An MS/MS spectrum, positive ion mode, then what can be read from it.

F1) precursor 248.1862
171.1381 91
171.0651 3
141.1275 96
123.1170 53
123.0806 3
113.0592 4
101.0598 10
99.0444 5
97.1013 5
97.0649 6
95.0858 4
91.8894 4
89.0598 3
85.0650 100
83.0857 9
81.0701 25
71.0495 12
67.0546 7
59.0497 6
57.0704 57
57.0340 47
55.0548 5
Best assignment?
Ion formula probably C12H26NO4+. Confidence 0.83. Retention time: 524 s.

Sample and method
Acquired on: Q Exactive
Run type: blank
Dataset: Tiny Earth class project AH48 student samples
Repository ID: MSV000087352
